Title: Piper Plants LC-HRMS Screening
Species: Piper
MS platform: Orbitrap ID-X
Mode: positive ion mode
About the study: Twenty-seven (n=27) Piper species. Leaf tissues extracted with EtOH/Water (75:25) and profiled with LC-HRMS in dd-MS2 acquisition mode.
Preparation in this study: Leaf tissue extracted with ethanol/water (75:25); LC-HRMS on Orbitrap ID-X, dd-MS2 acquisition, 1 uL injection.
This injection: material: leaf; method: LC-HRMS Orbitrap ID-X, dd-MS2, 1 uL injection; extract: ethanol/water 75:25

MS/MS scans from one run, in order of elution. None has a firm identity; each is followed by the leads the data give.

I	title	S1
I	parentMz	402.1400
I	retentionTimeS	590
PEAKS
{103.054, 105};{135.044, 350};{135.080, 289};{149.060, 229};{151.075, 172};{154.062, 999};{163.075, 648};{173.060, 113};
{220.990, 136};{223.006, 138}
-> Candidate ion formulas, none certain: C17H24NO10+ (84% of fragment height). If right, neutral C17H20O10, [M+NH4]+. Assuming C17H24NO10+: fragments: 173.060 C11H9O2+, 163.075 C10H11O2+, 151.075 C9H11O2+, 149.060 C9H9O2+, 135.080 C9H11O+, 135.044 C8H7O2+, 103.054 C8H7+.

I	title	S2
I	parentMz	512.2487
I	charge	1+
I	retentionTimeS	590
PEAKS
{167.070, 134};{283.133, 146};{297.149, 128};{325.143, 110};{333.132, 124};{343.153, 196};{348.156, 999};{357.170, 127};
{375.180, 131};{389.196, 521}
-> Best ion formula, uncertain: C25H38NO10+.
Chance of each structure for C25H34O10 [M+NH4]+: 7-O-Acetylneocaesalpin N, COC(=O)C1C2=CC(=O)OC2(O)CC2C1C(OC(C)=O)CC1(O)C(C)(C)CCC(OC(C)=O)C21C, p=0.21; other, p=0.79
Peak formulas, by exact mass: 389.196 = C22H29O6+ (C3H9NO4 lost); 375.180 = C21H27O6+ (C4H11NO4 lost); 348.156 = C19H24O6+•; 333.132 = C18H21O6+ (C7H17NO4 lost); 167.070 = C9H11O3+

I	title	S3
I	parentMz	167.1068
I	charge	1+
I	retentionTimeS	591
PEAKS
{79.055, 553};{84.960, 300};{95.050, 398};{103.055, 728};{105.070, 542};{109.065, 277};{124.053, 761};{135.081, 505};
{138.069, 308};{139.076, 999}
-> Ion C10H15O2+, likely [M+H]+ of C10H14O2; structure open.
Peak formulas, by exact mass: 124.053 = C7H8O2+•; 109.065 = C7H9O+ (C3H6O lost); 105.070 = C8H9+ (C2H6O2 lost); 103.055 = C8H7+ (C2H8O2 lost); 95.050 = C6H7O+ (C4H8O lost); 79.055 = C6H7+ (C4H8O2 lost)

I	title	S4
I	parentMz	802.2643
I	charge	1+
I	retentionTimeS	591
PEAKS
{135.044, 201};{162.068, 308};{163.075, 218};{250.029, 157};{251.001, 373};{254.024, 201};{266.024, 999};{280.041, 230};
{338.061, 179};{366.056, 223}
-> Unknown.

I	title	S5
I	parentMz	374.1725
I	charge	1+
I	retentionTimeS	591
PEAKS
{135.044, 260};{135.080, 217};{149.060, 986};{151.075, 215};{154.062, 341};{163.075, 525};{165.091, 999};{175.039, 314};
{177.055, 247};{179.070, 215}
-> Fragments with one fitting formula: 165.091 C10H13O2+, 151.075 C9H11O2+, 135.080 C9H11O+. Candidate ion formulas, none certain: C19H24N3O5+ (100% of fragment height); C17H29NO6P+ (100% of fragment height).

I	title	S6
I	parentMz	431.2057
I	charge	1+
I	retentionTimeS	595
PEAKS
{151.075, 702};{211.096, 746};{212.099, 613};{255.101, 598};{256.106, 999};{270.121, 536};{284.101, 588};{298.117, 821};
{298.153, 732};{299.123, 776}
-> Best ion formula, uncertain: C24H31O7+. A better scan would help confirm this. Some main peaks are unassigned, so the spectrum may be mixed.

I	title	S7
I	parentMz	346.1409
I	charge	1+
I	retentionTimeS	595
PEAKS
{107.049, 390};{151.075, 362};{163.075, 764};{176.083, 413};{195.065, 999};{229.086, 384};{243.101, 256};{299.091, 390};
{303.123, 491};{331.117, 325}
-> Probably not a sample metabolite as such: calcium adduct ion, CaC13H26N2O6+.

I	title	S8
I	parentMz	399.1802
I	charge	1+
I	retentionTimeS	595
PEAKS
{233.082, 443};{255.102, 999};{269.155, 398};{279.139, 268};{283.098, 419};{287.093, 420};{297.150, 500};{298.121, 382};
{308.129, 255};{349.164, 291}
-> Best ion formula, uncertain: C23H27O6+.
